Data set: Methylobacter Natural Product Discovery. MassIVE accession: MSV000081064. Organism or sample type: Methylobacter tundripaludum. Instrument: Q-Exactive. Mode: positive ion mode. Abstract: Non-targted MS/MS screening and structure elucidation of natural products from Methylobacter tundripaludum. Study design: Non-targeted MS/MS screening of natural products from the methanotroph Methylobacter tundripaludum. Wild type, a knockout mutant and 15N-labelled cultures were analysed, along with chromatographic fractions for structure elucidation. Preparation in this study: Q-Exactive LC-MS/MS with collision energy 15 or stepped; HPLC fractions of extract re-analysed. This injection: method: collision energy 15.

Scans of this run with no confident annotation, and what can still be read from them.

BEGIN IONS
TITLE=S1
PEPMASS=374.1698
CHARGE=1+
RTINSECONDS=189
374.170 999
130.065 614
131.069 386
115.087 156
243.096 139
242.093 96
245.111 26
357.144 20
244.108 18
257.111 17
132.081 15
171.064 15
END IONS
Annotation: Fragments with one fitting formula: 130.065 C9H8N+, 115.087 C5H11N2O+. Commonly read as 130.065 (indole methylene), though other structures fit.

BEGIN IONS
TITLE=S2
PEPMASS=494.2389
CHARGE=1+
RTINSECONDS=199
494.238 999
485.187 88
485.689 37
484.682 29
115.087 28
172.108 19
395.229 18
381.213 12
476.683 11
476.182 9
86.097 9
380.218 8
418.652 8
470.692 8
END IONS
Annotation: Fragments with one fitting formula: 115.087 C5H11N2O+, 86.097 C5H12N+.

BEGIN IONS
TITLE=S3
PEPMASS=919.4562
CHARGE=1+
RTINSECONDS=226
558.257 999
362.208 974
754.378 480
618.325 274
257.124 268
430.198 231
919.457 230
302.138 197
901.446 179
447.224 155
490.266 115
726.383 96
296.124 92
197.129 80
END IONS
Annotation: Losses from the precursor: H2O to 901.446.

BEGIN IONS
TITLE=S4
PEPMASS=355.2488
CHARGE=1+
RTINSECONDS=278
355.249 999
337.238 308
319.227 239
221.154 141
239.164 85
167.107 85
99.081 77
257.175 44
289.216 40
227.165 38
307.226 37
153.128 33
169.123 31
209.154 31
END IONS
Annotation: Losses from the precursor: H2O to 337.238, 2 H2O to 319.227. Tentative formulas, best first: C20H35O5+ (100% of fragment height). If right, neutral C20H34O5, [M+H]+. If C20H35O5+: assigned ions: 337.238 C20H33O4+, 319.227 C20H31O3+, 307.226 C19H31O3+, 289.216 C19H29O2+, 257.175 C14H25O4+, 239.164 C14H23O3+, 227.165 C13H23O3+, 221.154 C14H21O2+, 209.154 C13H21O2+, 169.123 C10H17O2+, 167.107 C10H15O2+, 153.128 C10H17O+, 99.081 C6H11O+. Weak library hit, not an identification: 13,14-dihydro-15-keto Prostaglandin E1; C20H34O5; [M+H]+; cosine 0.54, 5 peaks. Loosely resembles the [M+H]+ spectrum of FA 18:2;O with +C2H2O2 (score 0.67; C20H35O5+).

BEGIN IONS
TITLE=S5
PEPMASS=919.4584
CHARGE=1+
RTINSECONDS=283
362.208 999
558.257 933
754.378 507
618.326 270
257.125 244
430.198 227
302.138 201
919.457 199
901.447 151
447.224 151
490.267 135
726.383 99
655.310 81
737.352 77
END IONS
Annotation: Losses from the precursor: H2O to 901.447.

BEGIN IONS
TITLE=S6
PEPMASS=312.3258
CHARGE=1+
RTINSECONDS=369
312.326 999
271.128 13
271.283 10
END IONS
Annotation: The ion is C20H42NO+. This scan alone may not settle the call.

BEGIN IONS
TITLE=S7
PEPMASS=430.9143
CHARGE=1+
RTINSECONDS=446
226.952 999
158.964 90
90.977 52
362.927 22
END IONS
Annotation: Reads as inorganic or metal-containing ion.

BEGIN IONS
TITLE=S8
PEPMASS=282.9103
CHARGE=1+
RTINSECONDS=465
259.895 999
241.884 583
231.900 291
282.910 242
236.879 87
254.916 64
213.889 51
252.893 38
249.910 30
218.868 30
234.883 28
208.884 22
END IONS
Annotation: Reads as inorganic or metal-containing ion.
